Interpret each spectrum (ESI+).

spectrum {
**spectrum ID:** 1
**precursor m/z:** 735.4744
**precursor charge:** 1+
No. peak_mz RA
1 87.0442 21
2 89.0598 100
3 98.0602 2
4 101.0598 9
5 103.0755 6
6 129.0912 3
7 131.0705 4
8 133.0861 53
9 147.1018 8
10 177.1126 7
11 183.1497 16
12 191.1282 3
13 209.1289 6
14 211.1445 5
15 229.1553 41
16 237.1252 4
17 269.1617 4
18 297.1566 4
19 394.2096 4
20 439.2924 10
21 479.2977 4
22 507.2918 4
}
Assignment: Best ion formula, uncertain: C34H71O16+. This ion alone may not settle the call. Confidence 0.80. RT 6.0 min.
Peak formulas, by exact mass: 87.0442 C4H7O2+; 89.0598 C4H9O2+; 101.0598 C5H9O2+; 103.0755 C5H11O2+; 147.1018 C7H15O3+; 177.1126 C8H17O4+

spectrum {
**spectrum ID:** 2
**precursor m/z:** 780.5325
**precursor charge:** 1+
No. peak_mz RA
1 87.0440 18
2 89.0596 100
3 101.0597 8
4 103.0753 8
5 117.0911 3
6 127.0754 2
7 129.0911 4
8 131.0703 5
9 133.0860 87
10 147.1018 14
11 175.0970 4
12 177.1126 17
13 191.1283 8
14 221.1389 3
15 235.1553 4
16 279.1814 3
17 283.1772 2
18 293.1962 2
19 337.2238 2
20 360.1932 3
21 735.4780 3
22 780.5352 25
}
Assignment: Best ion formula, uncertain: C36H78NO16+. Confidence 0.65. RT 6.0 min.
Peak formulas, by exact mass: 87.0440 C4H7O2+; 89.0596 C4H9O2+; 101.0597 C5H9O2+; 103.0753 C5H11O2+; 131.0703 C6H11O3+; 147.1018 C7H15O3+; 175.0970 C8H15O4+; 177.1126 C8H17O4+; 191.1283 C9H19O4+; 780.5352 C36H78NO16+ (precursor)

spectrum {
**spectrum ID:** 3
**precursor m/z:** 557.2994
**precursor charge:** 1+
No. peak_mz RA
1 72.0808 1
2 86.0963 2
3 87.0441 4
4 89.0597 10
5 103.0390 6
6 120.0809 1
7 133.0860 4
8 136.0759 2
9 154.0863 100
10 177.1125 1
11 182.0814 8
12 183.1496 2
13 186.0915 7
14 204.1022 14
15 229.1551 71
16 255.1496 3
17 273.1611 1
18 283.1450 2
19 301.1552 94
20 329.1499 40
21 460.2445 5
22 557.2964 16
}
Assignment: Fragments with one fitting formula: 154.0863 C8H12NO2+, 103.0390 C4H7O3+, 89.0597 C4H9O2+. Formula candidates: C32H42N2NaO5+ (100% of fragment height). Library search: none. RT 6.0 min.

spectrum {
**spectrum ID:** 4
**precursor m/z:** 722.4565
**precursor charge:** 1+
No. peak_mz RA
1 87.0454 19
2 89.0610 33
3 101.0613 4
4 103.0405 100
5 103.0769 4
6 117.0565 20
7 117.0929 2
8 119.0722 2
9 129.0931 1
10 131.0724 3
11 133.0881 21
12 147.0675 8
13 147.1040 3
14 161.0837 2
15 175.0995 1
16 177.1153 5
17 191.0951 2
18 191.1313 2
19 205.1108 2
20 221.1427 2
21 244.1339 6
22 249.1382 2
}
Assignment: The ion is C32H68NO16+. RT 6.0 min.

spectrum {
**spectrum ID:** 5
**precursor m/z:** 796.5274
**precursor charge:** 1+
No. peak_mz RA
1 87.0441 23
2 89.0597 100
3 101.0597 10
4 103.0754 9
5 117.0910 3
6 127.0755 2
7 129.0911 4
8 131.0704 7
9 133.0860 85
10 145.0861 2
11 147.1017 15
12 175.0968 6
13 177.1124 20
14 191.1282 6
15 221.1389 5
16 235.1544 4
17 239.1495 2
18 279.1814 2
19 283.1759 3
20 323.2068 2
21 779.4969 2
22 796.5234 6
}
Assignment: Likely formula C36H74O17 ([M+NH4]+, ion C36H78NO17+). Confidence 0.77. RT 6.0 min.
Peak formulas, by exact mass: 87.0441 C4H7O2+; 89.0597 C4H9O2+; 101.0597 C5H9O2+; 103.0754 C5H11O2+; 131.0704 C6H11O3+; 147.1017 C7H15O3+; 175.0968 C8H15O4+; 177.1124 C8H17O4+; 191.1282 C9H19O4+; 221.1389 C10H21O5+; 796.5234 C36H78NO17+ (precursor)

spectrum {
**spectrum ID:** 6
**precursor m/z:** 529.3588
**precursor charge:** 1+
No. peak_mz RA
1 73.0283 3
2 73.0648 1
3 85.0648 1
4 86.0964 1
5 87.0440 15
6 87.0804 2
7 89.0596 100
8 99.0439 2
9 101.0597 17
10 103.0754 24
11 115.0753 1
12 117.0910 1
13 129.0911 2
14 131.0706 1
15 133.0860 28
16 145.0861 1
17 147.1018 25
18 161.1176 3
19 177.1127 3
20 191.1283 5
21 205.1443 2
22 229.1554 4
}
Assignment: Best ion formula, uncertain: C25H53O11+. Class: Organooxygen compounds. Confidence 0.84. RT 6.0 min.
Peak formulas, by exact mass: 87.0440 C4H7O2+; 89.0596 C4H9O2+; 101.0597 C5H9O2+; 103.0754 C5H11O2+; 147.1018 C7H15O3+; 191.1283 C9H19O4+

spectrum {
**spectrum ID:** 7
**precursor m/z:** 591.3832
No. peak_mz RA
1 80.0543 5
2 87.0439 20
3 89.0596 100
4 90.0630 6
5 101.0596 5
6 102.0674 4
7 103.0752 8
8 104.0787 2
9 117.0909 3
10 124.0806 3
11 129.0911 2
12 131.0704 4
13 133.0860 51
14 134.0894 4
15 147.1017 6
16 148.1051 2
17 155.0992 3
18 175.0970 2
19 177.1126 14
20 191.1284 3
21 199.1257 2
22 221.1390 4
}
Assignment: Fragments with one fitting formula: 147.1017 C7H15O3+, 103.0752 C5H11O2+, 101.0596 C5H9O2+, 89.0596 C4H9O2+, 87.0439 C4H7O2+. Commonly read as 89.0596 (polyethylene glycol unit), though other structures fit. No confident formula. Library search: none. RT 6.0 min.

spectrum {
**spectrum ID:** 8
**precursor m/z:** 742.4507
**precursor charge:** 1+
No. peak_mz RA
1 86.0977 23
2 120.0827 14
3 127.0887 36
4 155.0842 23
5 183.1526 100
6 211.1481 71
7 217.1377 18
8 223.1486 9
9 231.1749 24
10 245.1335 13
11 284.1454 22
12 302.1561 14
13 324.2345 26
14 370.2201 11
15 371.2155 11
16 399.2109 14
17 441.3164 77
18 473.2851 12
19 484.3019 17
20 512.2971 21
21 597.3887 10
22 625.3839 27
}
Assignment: The ion is C38H60N7O8+. A better scan would help confirm this. Confidence 0.91. RT 6.0 min.
Peak formulas, by exact mass: 211.1481 C16H19+; 223.1486 C17H19+; 231.1749 C16H23O+; 245.1335 C19H17+; 284.1454 C9H22N3O7+; 302.1561 C9H24N3O8+; 324.2345 C11H30N7O4+; 370.2201 C15H28N7O4+; 371.2155 C16H29N5O5+•; 399.2109 C31H27+

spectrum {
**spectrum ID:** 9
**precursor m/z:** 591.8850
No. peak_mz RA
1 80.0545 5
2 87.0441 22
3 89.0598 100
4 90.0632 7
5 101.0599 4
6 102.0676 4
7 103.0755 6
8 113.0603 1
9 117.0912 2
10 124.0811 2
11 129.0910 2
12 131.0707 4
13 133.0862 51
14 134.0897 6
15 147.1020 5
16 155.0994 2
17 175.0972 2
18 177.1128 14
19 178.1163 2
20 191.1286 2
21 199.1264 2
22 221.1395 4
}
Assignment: Fragments with one fitting formula: 147.1020 C7H15O3+, 103.0755 C5H11O2+, 89.0598 C4H9O2+, 87.0441 C4H7O2+. Commonly read as 89.0598 (polyethylene glycol unit), though other structures fit. No confident formula. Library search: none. RT 6.0 min.

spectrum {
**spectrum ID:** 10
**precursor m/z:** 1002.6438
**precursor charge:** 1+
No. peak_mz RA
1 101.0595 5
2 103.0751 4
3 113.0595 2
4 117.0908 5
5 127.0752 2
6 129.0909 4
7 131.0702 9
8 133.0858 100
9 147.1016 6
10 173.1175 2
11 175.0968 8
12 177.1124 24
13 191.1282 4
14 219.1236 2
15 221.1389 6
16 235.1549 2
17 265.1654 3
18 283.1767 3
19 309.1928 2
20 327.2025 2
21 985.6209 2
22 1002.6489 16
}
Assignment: Fragments with one fitting formula: 147.1016 C7H15O3+, 131.0702 C6H11O3+, 101.0595 C5H9O2+. No confident formula. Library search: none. RT 6.0 min.

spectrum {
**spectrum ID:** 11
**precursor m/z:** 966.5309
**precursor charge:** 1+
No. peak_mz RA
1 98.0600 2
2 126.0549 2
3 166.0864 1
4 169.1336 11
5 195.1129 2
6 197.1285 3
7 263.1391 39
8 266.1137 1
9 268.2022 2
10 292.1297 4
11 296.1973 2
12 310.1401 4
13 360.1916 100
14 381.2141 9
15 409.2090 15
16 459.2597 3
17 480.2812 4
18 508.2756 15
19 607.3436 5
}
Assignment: Likely formula C48H71N9O12 ([M+H]+, ion C48H72N9O12+). Confidence 0.73. RT 6.0 min.
Peak formulas, by exact mass: 169.1336 C9H17N2O+; 263.1391 C14H19N2O3+; 360.1916 C19H26N3O4+

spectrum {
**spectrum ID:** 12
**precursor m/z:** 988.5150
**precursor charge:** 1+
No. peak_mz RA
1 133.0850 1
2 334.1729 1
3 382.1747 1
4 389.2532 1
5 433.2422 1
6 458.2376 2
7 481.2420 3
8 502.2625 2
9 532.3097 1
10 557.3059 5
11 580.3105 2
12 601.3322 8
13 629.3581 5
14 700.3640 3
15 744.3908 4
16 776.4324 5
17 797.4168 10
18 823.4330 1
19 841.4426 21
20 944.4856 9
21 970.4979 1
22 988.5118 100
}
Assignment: Best ion formula, uncertain: C48H71N9NaO12+. Confidence 0.58. RT 6.0 min.
Peak formulas, by exact mass: 841.4426 C39H62N8NaO11+ (C9H9NO lost); 970.4979 C48H69N9NaO11+ (H2O lost); 988.5118 C48H71N9NaO12+ (precursor)

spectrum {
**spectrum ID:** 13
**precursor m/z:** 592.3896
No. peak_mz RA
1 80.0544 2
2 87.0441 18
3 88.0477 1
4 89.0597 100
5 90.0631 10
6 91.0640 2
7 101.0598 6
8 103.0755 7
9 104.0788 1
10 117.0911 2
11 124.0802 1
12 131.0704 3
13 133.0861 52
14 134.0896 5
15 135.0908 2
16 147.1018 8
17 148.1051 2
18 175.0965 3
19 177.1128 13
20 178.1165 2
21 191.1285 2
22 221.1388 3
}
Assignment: Likely formula C26H54O13 ([M+NH4]+, ion C26H58NO13+). Confidence 0.75. RT 6.0 min.
Peak formulas, by exact mass: 87.0441 C4H7O2+; 89.0597 C4H9O2+; 101.0598 C5H9O2+; 103.0755 C5H11O2+; 147.1018 C7H15O3+; 177.1128 C8H17O4+
Chance of each structure for C26H54O13 [M+NH4]+: 43% CCOCCOCCOCCOCCOCCOCCOCCOCCOCCOCCOCCOCCO; 5% OCCOCCOCCOCCOCCOCCCCOCCOCCOCCOCCOCCOCCO; 52% other

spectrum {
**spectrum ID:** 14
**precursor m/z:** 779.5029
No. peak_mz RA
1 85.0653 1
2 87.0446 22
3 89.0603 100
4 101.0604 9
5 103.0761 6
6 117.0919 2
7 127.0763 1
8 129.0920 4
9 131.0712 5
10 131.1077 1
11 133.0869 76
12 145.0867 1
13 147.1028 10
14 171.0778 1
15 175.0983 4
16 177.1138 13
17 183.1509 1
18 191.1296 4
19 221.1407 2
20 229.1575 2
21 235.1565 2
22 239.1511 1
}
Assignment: Best ion formula, uncertain: C38H67N8O9+. This ion alone may not settle the call. Confidence 0.54. RT 6.0 min.
Peak formulas, by exact mass: 87.0446 C4H7O2+; 101.0604 C5H9O2+; 103.0761 C5H11O2+; 131.0712 C6H11O3+; 191.1296 C10H15N4+

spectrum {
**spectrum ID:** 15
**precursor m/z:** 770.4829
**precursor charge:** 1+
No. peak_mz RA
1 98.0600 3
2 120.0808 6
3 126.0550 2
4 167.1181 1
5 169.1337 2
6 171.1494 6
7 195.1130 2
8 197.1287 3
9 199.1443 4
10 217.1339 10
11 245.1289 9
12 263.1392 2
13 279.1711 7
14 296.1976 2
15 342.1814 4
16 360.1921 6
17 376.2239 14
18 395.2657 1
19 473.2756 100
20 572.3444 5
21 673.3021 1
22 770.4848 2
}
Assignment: Likely formula C40H63N7O8 ([M+H]+, ion C40H64N7O8+). Confidence 0.75. RT 6.1 min.
Peak formulas, by exact mass: 120.0808 C8H10N+; 171.1494 C9H19N2O+; 199.1443 C10H19N2O2+; 217.1339 C13H17N2O+; 245.1289 C14H17N2O2+; 279.1711 C15H23N2O3+; 342.1814 C19H24N3O3+; 473.2756 C25H37N4O5+; 572.3444 C30H46N5O6+ (C10H18N2O2 lost); 770.4848 C40H64N7O8+ (precursor)
Chance of each structure for C40H63N7O8 [M+H]+: 14% CC(C)CC(NC(=O)C(Cc1ccccc1)NC(=O)C1CCCN1C(=O)C1CCCN1C(=O)C(NC(=O)C(NC(=O)C(N)C(C)C)C(C)C)C(C)C)C(=O)O (in silico); 86% other

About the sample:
Organism: Escherichia coli
Mass spectrometer: Orbitrap ID-X
Medium: M20
Method: Orbitrap ID-X LC-MS/MS
Extract: XAD resin
Data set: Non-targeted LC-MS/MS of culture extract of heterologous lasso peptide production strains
